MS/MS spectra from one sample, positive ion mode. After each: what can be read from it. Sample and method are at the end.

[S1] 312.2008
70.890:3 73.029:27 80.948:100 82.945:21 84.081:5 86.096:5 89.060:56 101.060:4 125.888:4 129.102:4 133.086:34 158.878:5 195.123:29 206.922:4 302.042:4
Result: Fragments with one fitting formula: 89.060 C4H9O2+, 84.081 C5H10N+, 73.029 C3H5O2+. No formula scored well. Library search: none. Observed at 85 s.

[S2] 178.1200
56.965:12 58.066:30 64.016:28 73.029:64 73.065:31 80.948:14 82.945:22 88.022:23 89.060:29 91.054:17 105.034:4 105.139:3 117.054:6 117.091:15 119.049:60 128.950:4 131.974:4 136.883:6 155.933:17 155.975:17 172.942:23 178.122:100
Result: Tentative composition C9H17NNaO+. This ion alone may not settle the call. Observed at 86 s.

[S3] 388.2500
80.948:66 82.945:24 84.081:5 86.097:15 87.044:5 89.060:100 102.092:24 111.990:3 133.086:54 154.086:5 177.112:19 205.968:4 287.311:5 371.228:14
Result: Fragments with one fitting formula: 154.086 C8H12NO2+, 102.092 C5H12NO+, 89.060 C4H9O2+, 86.097 C5H12N+, 84.081 C5H10N+. No formula scored well. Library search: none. Observed at 87 s.

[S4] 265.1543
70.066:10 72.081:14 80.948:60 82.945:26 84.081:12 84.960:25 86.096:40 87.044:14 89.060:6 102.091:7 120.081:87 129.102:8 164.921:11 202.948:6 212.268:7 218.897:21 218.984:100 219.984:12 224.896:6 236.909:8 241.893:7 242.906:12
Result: Tentative composition C14H21N2O3+. A better scan would help confirm this. Some main peaks are unassigned, so the spectrum may be mixed. Observed at 87 s.

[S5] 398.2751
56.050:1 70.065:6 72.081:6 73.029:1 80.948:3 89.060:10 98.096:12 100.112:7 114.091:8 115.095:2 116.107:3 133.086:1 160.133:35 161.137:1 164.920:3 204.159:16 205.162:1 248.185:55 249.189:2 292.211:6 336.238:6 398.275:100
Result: Tentatively CCN(CCOCCOCCOCCO)CCOCCOCCOCCO (C18H39NO8, [M+H]+). (p = 0.62). Observed at 87 s.
Peak assignments: 70.065 C4H8N+; 72.081 C4H10N+; 89.060 C4H9O2+; 98.096 C6H12N+; 100.112 C6H14N+; 114.091 C6H12NO+; 116.107 C6H14NO+; 160.133 C8H18NO2+; 204.159 C10H22NO3+; 248.185 C12H26NO4+; 336.238 C16H34NO6+ (C2H6O2 lost); 398.275 C18H40NO8+ precursor
Chance of each structure for C18H39NO8 [M+H]+: CCN(CCOCCOCCOCCO)CCOCCOCCOCCO 62%; none of these 38%

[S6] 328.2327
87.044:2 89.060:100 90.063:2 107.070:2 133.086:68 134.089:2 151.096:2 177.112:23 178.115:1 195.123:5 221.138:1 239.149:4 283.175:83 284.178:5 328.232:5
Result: Tentatively CCOCCOCCOCCOCCOCCOCCO (C14H30O7, [M+NH4]+). (p = 0.63). Observed at 88 s.
Peak assignments: 89.060 C4H9O2+; 177.112 C8H17O4+; 195.123 C8H19O5+; 283.175 C12H27O7+ (C2H7N lost); 328.232 C14H34NO7+ precursor
Chance of each structure for C14H30O7 [M+NH4]+: CCOCCOCCOCCOCCOCCOCCO 63%; none of these 37%

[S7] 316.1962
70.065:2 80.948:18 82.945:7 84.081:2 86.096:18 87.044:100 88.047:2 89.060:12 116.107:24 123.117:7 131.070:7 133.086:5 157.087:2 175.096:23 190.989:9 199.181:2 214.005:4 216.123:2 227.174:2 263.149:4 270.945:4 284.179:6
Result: Tentative composition C12H30NO8+. This ion alone may not settle the call. (p = 0.62). Observed at 88 s.
Peak assignments: 86.096 C5H12N+; 87.044 C4H7O2+; 89.060 C4H9O2+; 116.107 C6H14NO+; 123.117 C9H15+; 131.070 C6H11O3+; 263.149 C12H23O6+ (2 H2O + NH3 lost)

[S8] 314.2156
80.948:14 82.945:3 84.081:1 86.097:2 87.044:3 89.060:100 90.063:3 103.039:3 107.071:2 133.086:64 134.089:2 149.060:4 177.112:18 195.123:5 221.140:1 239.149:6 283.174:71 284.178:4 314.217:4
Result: Precursor loses CH5N to 283.174. Fragments with one fitting formula: 89.060 C4H9O2+. No formula scored well. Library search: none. Observed at 89 s.

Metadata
Source given for the study: environmental samples
Instrument: Q Exactive
Preparation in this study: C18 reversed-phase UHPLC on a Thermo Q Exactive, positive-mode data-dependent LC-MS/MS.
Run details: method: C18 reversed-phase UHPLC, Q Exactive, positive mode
Dataset: EMP 500 Metabolomics
